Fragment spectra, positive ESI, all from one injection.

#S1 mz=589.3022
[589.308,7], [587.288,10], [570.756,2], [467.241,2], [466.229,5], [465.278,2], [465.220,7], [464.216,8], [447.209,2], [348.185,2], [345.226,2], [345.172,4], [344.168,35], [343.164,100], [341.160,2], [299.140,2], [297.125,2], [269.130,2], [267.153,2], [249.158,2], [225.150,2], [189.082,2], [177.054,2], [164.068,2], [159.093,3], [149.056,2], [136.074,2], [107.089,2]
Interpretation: Tentatively C=CC1=C(C)C(CC2=NC(=Cc3[nH]c(CC4NC(=O)C(C)=C4CC)c(C)c3CCC(=O)O)C(CCC(=O)O)=C2C)NC1=O (C33H40N4O6, [M+H]+). Class: Tetrapyrroles and derivatives. RT 5.5 min.
Possible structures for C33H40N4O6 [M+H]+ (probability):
- C=CC1=C(C)C(CC2=NC(=Cc3[nH]c(CC4NC(=O)C(C)=C4CC)c(C)c3CCC(=O)O)C(CCC(=O)O)=C2C)NC1=O, p=0.57
- other, p=0.43
Annotated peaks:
- 465.220 C30H29N2O3+
- 466.229 C26H32N3O5+

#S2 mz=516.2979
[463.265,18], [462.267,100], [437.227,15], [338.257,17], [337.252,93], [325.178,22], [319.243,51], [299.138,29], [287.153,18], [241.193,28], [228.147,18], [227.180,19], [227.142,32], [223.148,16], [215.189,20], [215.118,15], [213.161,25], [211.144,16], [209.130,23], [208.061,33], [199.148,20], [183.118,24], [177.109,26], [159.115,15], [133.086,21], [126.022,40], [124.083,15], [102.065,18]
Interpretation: [M+H]+ of C26H45NO7S; probably Taurocholic acid, CC(CCC(=O)NCCS(=O)(=O)O)C1CCC2C3C(O)CC4CC(O)CCC4(C)C3CC(O)C12C or a near isomer. Class: Steroids and steroid derivatives. RT 5.5 min.
Possible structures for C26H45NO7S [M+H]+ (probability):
- Taurocholic acid, CC(CCC(=O)NCCS(=O)(=O)O)C1CCC2C3C(O)CC4CC(O)CCC4(C)C3CC(O)C12C, p=0.30
- CC(CCC(=O)NCCS(=O)(=O)O)C1CCC2C3(O)CCC4CC(O)CCC4(C)C3CC(O)C12C, p=0.07
- other, p=0.63
Annotated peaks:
- 126.022 C2H8NO3S+
- 159.115 C12H15+
- 199.148 C15H19+
- 209.130 C16H17+
- 213.161 C16H21+
- 223.148 C17H19+
- 227.142 C16H19O+
- 241.193 C18H25+
- 325.178 C18H29O3S+
- 462.267 C26H40NO4S+ (loss of 3 H2O)
- 463.265 C23H43O7S+ (loss of C3H3N)

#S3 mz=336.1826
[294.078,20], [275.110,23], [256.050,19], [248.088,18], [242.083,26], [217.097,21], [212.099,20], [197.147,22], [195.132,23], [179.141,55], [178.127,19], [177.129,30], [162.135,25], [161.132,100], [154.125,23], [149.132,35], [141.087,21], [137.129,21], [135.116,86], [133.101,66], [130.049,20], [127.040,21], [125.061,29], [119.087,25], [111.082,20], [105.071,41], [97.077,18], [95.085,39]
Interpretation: Losses from the precursor: C8H13NO5 to 133.101. Fragments with one fitting formula: 149.132 C11H17+, 97.077 C5H9N2+. RT 4.4 min.

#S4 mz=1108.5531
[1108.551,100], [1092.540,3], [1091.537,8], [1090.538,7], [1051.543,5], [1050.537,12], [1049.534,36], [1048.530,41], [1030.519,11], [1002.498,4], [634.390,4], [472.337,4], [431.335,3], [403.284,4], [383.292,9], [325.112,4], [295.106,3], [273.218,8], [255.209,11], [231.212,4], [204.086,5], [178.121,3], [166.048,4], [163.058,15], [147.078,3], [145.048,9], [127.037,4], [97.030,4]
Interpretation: Tentatively CC(=O)OC1C(C)CNC2C(C)C3C(CC4C5CCC6CC(OC7OC(CO)C(OC8OC(CO)C(O)C(OC9OCC(O)C(O)C9O)C8OC8OC(CO)C(O)C(O)C8O)C(O)C7O)CCC6(C)C5CCC43C)OC21O or a related isomer (C52H85NO24, [M+H]+). Class: Steroids and steroid derivatives. This scan alone may not settle the call. RT 4.8 min.
Possible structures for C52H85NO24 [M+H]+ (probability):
- CC(=O)OC1C(C)CNC2C(C)C3C(CC4C5CCC6CC(OC7OC(CO)C(OC8OC(CO)C(O)C(OC9OCC(O)C(O)C9O)C8OC8OC(CO)C(O)C(O)C8O)C(O)C7O)CCC6(C)C5CCC43C)OC21O, p=0.14
- CC(=O)OC1CC(CO)CNC12OC1CC3C4CCC5CC(OC6OC(CO)C(OC7OC(CO)C(O)C(OC8OCC(O)C(O)C8O)C7OC7OC(CO)C(O)C(O)C7O)C(O)C6O)CCC5(C)C4CCC3(C)C1C2C (in silico), p=0.04
- other, p=0.82
Annotated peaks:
- 127.037 C6H7O3+
- 145.048 C6H9O4+
- 147.078 C10H11O+
- 163.058 C6H11O5+
- 166.048 C8H8NO3+
- 178.121 C11H16NO+
- 204.086 C8H14NO5+
- 231.212 C17H27+
- 255.209 C19H27+
- 273.218 C19H29O+
- 325.112 C12H21O10+
- 383.292 C26H39O2+
- 403.284 C25H39O4+
- 431.335 C24H47O6+
- 472.337 C29H46NO4+
- 634.390 C35H56NO9+
- 1030.519 C50H80NO21+ (loss of C2H6O3)
- 1048.530 C50H82NO22+ (loss of C2H4O2)
- 1090.538 C52H84NO23+ (loss of H2O)
- 1108.551 C52H86NO24+ (precursor)

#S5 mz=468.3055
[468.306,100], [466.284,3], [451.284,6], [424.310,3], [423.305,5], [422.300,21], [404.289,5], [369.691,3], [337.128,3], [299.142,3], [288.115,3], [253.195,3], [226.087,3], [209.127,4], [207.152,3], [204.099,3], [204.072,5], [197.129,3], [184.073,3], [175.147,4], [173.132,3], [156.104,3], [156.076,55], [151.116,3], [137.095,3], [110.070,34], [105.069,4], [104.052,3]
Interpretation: Best ion formula, uncertain: C24H42N3O6+. Class: Carboxylic acids and derivatives. RT 5.2 min.
Possible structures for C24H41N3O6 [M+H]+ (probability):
- CCCCCCCCC1OOC(CCCCCCCC(=O)NC(Cc2cnc[nH]2)C(=O)O)O1 (in silico), p=0.12
- other, p=0.88
Annotated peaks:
- 105.069 C8H9+
- 110.070 C5H8N3+
- 137.095 C9H13O+
- 156.076 C6H10N3O2+
- 173.132 C13H17+
- 175.147 C13H19+
- 197.129 C10H17N2O2+
- 209.127 C11H17N2O2+
- 226.087 C14H12NO2+
- 253.195 C19H25+
- 288.115 C11H18N3O6+
- 404.289 C23H38N3O3+ (loss of CH2O2 + H2O)
- 422.300 C23H40N3O4+ (loss of CH2O2)
- 451.284 C24H39N2O6+ (loss of NH3)
- 468.306 C24H42N3O6+ (precursor)

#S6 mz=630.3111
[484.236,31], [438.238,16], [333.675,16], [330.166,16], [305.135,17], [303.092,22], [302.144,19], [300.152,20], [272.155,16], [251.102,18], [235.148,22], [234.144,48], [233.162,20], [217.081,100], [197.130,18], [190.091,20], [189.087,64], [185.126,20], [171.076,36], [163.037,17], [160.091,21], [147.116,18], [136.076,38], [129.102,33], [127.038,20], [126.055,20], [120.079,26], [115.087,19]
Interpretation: Best ion formula, uncertain: C31H44N5O9+. The call may need more than this one scan. RT 4.5 min.
Annotated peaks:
- 115.087 C5H11N2O+
- 120.079 C8H10N+
- 126.055 C6H8NO2+
- 127.038 C6H7O3+
- 129.102 C6H13N2O+
- 136.076 C8H10NO+
- 147.116 C11H15+
- 171.076 C7H11N2O3+
- 189.087 C7H13N2O4+
- 217.081 C8H13N2O5+
- 234.144 C9H20N3O4+
- 251.102 C12H15N2O4+
- 272.155 C7H22N5O6+

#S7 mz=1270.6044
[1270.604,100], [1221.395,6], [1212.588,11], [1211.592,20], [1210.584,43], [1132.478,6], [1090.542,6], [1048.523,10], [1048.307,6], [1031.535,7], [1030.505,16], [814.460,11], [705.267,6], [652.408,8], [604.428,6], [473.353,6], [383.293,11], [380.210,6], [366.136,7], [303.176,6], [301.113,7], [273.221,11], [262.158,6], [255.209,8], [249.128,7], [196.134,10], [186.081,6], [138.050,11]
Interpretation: Likely formula C58H95NO29 ([M+H]+, ion C58H96NO29+). RT 4.5 min.
Possible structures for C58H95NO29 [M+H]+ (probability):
- Esculeoside A, CC(=O)OC1CC(COC2OC(CO)C(O)C(O)C2O)CNC12OC1CC3C4CCC5CC(OC6OC(CO)C(OC7OC(CO)C(O)C(OC8OCC(O)C(O)C8O)C7OC7OC(CO)C(O)C(O)C7O)C(O)C6O)CCC5(C)C4CCC3(C)C1C2C, p=0.44
- other, p=0.56
Annotated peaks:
- 196.134 C11H18NO2+
- 249.128 C18H17O+
- 255.209 C19H27+
- 262.158 C19H20N+
- 273.221 C19H29O+
- 301.113 C10H21O10+
- 383.293 C26H39O2+
- 1030.505 C46H80NO24+
- 1090.542 C52H84NO23+
- 1210.584 C56H92NO27+ (loss of C2H4O2)
- 1211.592 C57H95O27+ (loss of CHNO2)
- 1270.604 C58H96NO29+ (precursor)

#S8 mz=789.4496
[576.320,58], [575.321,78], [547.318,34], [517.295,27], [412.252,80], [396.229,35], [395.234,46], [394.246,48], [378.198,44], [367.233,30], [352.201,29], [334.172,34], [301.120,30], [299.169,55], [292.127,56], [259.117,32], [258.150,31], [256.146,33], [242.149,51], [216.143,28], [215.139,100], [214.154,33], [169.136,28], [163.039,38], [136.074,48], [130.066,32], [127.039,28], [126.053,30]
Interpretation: Likely formula C38H60N8O10 ([M+H]+, ion C38H61N8O10+). This scan alone may not settle the call. RT 4.7 min.
Annotated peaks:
- 127.039 C6H7O3+
- 130.066 C9H8N+
- 136.074 C8H10NO+
- 163.039 C9H7O3+
- 214.154 C10H20N3O2+
- 215.139 C10H19N2O3+
- 242.149 C11H20N3O3+
- 256.146 C15H18N3O+

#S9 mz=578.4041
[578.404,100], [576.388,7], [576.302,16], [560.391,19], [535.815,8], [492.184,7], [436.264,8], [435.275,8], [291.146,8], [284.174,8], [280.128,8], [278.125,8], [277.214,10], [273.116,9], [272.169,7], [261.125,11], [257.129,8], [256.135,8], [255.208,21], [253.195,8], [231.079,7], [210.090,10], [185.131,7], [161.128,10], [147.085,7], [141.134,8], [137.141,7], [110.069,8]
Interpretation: Best ion formula, uncertain: C33H56NO7+. This scan alone may not settle the call. RT 5.3 min.
Possible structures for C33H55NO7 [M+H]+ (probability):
- CC1CCC2(NC1)OC1CC3C4CCC5CC(OC6OC(CO)C(O)C(O)C6O)CCC5(C)C4CCC3(C)C1C2C, p=0.17
- Capsicastrine, CC1CCC(C(C)C2C(O)CC3C4CC=C5CC(OC6OC(CO)C(O)C(O)C6O)CCC5(C)C4CCC32C)NC1, p=0.16
- CC1CC=C(C(C)C2CCC3C4CC(O)C5CC(OC6OC(CO)C(O)C(O)C6O)CCC5(C)C4CCC23C)NC1, p=0.03
- other, p=0.64
Annotated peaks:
- 185.131 C14H17+
- 210.090 C14H12NO+
- 231.079 C17H11O+
- 253.195 C19H25+
- 255.208 C19H27+
- 256.135 C16H18NO2+
- 257.129 C20H17+
- 261.125 C19H17O+
- 277.214 C18H29O2+
- 278.125 C11H20NO7+
- 435.275 C25H39O6+
- 436.264 C24H38NO6+
- 560.391 C33H54NO6+ (loss of H2O)
- 578.404 C33H56NO7+ (precursor)

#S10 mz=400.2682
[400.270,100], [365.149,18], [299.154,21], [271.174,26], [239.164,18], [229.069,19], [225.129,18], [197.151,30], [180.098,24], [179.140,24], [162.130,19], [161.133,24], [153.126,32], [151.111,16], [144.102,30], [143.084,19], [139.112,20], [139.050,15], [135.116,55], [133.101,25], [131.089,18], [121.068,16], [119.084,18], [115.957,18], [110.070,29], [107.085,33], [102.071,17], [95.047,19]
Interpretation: Best ion formula, uncertain: C21H38NO6+. This scan alone may not settle the call. RT 5.6 min.
Annotated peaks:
- 107.085 C8H11+
- 119.084 C9H11+
- 133.101 C10H13+
- 135.116 C10H15+
- 139.112 C9H15O+
- 143.084 C11H11+
- 144.102 C7H14NO2+
- 151.111 C10H15O+
- 153.126 C10H17O+
- 161.133 C12H17+
- 179.140 C12H19O+
- 229.069 C10H13O6+
- 239.164 C14H23O3+
- 400.270 C21H38NO6+ (precursor)

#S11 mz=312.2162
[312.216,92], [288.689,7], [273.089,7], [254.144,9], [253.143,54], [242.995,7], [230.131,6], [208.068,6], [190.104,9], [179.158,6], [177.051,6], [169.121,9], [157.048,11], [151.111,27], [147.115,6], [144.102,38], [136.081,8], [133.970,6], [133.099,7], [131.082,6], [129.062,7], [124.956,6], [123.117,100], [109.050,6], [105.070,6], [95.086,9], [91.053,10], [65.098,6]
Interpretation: Best ion formula, uncertain: C17H30NO4+. RT 4.9 min.
Annotated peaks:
- 91.053 C7H7+
- 95.086 C7H11+
- 105.070 C8H9+
- 109.050 C3H9O4+
- 123.117 C9H15+
- 144.102 C7H14NO2+
- 147.115 C11H15+
- 151.111 C10H15O+
- 157.048 C7H9O4+
- 169.121 C10H17O2+
- 253.143 C14H21O4+ (loss of C3H9N)
- 312.216 C17H30NO4+ (precursor)

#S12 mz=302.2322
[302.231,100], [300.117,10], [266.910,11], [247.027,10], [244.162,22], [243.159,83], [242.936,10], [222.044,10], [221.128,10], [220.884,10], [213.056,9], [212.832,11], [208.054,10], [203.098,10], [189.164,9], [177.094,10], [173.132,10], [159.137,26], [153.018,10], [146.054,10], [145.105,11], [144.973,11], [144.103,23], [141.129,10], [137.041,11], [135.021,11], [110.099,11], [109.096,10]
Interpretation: Tentatively the lipid CAR 9:0 (C16H31NO4, [M+H]+). RT 5.6 min.

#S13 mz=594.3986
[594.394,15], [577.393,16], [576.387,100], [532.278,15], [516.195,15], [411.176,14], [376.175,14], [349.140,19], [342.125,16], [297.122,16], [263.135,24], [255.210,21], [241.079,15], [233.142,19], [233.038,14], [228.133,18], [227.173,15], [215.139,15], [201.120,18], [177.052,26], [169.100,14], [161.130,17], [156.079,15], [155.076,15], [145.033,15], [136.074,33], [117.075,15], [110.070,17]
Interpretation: Best ion formula, uncertain: C33H56NO8+. This scan alone may not settle the call. RT 4.6 min.
Annotated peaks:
- 136.074 C8H10NO+
- 156.079 C11H10N+
- 169.100 C13H13+
- 177.052 C10H9O3+
- 255.210 C19H27+
- 576.387 C33H54NO7+ (loss of H2O)
- 594.394 C33H56NO8+ (precursor)

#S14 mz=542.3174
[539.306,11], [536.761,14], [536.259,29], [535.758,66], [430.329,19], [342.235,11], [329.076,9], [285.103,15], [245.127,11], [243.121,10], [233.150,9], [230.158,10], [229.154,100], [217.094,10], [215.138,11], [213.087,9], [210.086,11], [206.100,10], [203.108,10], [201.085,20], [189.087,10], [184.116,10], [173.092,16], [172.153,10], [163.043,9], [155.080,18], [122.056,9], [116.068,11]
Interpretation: Likely formula C25H43N5O8 ([M+H]+, ion C25H44N5O8+). Class: Polypeptides. This scan alone may not settle the call. RT 4.2 min.
Annotated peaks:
- 155.080 C7H11N2O2+
- 173.092 C7H13N2O3+
- 189.087 C7H13N2O4+
- 203.108 C13H15O2+
- 210.086 C9H12N3O3+
- 213.087 C9H13N2O4+
- 215.138 C10H19N2O3+
- 229.154 C11H21N2O3+
- 233.150 C10H21N2O4+
- 245.127 C14H17N2O2+
- 430.329 C22H44N3O5+

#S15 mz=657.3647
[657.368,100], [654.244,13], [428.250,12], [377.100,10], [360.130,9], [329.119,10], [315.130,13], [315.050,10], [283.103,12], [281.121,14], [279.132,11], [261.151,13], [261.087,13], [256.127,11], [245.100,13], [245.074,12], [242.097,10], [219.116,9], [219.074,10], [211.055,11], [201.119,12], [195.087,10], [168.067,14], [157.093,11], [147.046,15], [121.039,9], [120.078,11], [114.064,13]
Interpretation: Composition C28H58NaO15+; not identified further. This ion alone may not settle the call. RT 4.2 min.

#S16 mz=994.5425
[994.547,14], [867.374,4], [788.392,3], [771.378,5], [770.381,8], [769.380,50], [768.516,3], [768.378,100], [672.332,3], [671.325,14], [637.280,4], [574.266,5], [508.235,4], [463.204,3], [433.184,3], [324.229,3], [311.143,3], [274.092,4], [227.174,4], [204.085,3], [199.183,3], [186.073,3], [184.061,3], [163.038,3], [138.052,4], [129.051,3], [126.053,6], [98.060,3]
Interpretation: Best ion formula, uncertain: C46H76N9O15+. RT 4.3 min.

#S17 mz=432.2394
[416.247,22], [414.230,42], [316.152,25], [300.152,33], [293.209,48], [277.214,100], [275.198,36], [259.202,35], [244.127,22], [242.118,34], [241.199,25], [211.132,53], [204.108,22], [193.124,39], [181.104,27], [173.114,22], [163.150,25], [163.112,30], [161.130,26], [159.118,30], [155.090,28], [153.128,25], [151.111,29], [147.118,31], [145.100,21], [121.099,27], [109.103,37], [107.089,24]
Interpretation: Losses from the precursor: H2O to 414.230. Fragments with one fitting formula: 109.103 C8H13+. RT 5.5 min.

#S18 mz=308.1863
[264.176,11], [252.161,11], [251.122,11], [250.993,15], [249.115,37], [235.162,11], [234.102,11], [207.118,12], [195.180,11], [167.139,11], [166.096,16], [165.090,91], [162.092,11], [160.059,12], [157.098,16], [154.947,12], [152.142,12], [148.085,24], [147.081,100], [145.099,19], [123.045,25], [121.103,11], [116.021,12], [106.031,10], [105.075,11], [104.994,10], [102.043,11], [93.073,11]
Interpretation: Best ion formula, uncertain: C17H26NO4+. Much of the strong signal is not assigned to this ion. RT 5.0 min.

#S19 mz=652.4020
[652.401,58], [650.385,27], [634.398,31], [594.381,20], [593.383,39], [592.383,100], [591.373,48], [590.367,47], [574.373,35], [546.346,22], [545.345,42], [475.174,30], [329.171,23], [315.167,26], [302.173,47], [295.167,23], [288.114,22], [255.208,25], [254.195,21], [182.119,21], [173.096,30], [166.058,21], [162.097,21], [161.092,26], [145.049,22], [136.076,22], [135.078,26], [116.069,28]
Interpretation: Likely formula C35H57NO10 ([M+H]+, ion C35H58NO10+). This scan alone may not settle the call. RT 4.7 min.
Possible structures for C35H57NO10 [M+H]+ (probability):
- CC(=O)OC1CC(CO)CNC12OC1CC3C4CCC5CC(OC6OC(CO)C(O)C(O)C6O)CCC5(C)C4CCC3(C)C1C2C (in silico), p=0.15
- other, p=0.85
Annotated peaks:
- 116.069 C5H10NO2+
- 135.078 C9H11O+
- 136.076 C8H10NO+
- 145.049 C6H9O4+
- 173.096 C12H13O+
- 182.119 C10H16NO2+
- 255.208 C19H27+
- 295.167 C20H23O2+
- 302.173 C18H24NO3+
- 329.171 C20H25O4+
- 545.345 C32H49O7+
- 546.346 C31H48NO7+
- 574.373 C33H52NO7+ (loss of C2H6O3)
- 590.367 C33H52NO8+ (loss of C2H6O2)
- 592.383 C33H54NO8+ (loss of C2H4O2)
- 634.398 C35H56NO9+ (loss of H2O)
- 652.401 C35H58NO10+ (precursor)

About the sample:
Organisms in the study include: Homo sapiens, Rattus norvegicus
Mass spectrometer: maXis
Preparation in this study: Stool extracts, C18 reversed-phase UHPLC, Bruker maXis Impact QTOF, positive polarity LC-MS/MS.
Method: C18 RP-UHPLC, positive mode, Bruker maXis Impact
Material: stool
Title: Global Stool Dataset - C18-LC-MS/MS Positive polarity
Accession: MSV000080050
